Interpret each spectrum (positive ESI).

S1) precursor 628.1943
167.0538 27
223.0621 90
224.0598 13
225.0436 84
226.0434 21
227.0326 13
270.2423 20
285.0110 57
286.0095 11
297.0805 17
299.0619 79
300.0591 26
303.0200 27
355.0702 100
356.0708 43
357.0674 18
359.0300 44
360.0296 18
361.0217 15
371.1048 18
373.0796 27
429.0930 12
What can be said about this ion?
Reads as siloxane background ion. Estimated probability 0.95. Retention 8.1 min.

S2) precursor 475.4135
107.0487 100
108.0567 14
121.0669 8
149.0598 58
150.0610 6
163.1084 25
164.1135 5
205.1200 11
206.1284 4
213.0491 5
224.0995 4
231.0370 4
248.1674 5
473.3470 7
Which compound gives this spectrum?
Candidate ion formulas, none certain: C31H55O3+ (42% of fragment height). The first would be C31H54O3 as [M+H]+. Under C31H55O3+: fragment formulas: 149.0598 C9H9O2+, 107.0487 C7H7O+. Retention 10.1 min.

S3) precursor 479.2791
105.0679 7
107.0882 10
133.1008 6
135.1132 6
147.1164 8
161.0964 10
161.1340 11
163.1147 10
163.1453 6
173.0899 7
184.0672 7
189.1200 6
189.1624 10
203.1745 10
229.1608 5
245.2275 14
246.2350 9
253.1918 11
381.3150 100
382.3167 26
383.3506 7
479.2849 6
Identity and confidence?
Small ions: 147.1164 C11H15+, 135.1132 C5H15N2O2+, 133.1008 C10H13+. Retention 6.1 min.

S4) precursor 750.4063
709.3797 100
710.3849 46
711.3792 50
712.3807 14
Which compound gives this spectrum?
Candidate ion formulas, none certain: C39H60NO13+ (85% of fragment height). Retention 10.6 min.

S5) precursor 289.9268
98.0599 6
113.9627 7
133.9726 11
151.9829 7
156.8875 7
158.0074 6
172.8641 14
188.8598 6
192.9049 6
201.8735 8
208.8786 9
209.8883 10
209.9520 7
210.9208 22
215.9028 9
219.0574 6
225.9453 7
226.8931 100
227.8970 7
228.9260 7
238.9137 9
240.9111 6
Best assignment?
Reads as inorganic or metal-containing ion. Estimated probability 0.65. Retention 12.8 min.

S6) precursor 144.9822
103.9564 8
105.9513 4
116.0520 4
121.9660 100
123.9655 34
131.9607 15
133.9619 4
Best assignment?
Reads as inorganic or metal-containing ion. Estimated probability 0.80. Retention 12.1 min.

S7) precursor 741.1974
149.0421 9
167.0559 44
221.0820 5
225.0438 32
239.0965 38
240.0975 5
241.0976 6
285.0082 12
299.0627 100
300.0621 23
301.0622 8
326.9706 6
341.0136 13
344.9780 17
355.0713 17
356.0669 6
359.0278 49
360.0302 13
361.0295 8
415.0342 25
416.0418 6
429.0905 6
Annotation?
Reads as siloxane background ion. Estimated probability 0.95. Retention 8.9 min.

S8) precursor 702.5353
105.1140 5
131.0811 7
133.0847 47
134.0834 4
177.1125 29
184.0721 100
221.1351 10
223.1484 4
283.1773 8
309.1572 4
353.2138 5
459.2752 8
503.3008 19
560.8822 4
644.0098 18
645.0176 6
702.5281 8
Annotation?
Small ions: 131.0811 C5H11N2O2+, 105.1140 C3H13N4+. Retention 6.7 min.

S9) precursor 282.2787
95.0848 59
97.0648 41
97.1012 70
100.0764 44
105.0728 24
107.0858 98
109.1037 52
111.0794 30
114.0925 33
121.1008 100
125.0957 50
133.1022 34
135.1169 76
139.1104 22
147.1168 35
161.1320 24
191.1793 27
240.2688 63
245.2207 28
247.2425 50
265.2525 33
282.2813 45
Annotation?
Ion C18H36NO+, likely [M+H]+ of C18H35NO; structure open. Class: Fatty Acyls. Estimated probability 0.78. Retention 7.2 min.
Annotated peaks: m/z 282.2813 precursor; m/z 265.2525 C18H33O+ (NH3 lost); m/z 247.2425 C18H31+ (H2O + NH3 lost); m/z 240.2688 C16H34N+ (C2H2O lost); m/z 147.1168 C11H15+; m/z 135.1169 C10H15+; m/z 125.0957 C8H13O+; m/z 121.1008 C9H13+; m/z 111.0794 C7H11O+; m/z 107.0858 C8H11+; m/z 100.0764 C5H10NO+; m/z 97.1012 C7H13+; m/z 97.0648 C6H9O+; m/z 95.0848 C7H11+

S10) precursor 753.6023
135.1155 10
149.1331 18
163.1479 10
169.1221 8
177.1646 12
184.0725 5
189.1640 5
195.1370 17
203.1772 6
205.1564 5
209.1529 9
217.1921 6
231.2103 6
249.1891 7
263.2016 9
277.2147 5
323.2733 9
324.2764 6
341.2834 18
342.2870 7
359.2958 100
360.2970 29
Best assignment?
Ion formula C48H81O6+; adduct and structure open. Retention 6.4 min.

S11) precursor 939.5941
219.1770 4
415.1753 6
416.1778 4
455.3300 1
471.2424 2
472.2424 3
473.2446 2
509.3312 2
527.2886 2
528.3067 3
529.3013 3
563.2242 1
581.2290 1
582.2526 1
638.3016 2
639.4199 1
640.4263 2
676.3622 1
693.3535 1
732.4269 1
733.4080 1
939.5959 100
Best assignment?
[M+Na]+ of C56H84O10; best candidate, uncertain: CC(C)(C)c1cc(CCC(=O)OCC(CO)(COC(=O)CCc2cc(C(C)(C)C)c(O)c(C(C)(C)C)c2)COC(=O)CCc2cc(C(C)(C)C)c(O)c(C(C)(C)C)c2)cc(C(C)(C)C)c1O. Another ion of the same compound would help confirm this. Estimated probability 0.66. Retention 8.6 min.
Annotated peaks: m/z 939.5959 precursor; m/z 676.3622 C40H52O9+•; m/z 563.2242 C30H36NaO9+; m/z 529.3013 C27H45O10+; m/z 509.3312 C25H49O10+; m/z 472.2424 C25H37NaO7+•; m/z 455.3300 C33H43O+; m/z 416.1778 C30H24O2+•; m/z 415.1753 C23H27O7+

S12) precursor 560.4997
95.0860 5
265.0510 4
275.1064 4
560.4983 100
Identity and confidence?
Ion formula C34H67NNaO3+; adduct and structure open. Another ion of the same compound would help confirm this. Retention 9.3 min.

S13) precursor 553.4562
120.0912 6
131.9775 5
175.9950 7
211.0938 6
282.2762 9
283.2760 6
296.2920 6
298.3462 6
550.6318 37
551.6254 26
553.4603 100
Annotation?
Tentative composition C35H62NaO3+. Another ion of the same compound would help confirm this. Retention 10.1 min.

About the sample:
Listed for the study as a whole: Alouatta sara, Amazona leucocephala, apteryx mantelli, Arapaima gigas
Mass spectrometer: maXis
Method: Kinetex Polar C18, qTOF maXis, positive mode
Extract: methanol, 6x diluted
Data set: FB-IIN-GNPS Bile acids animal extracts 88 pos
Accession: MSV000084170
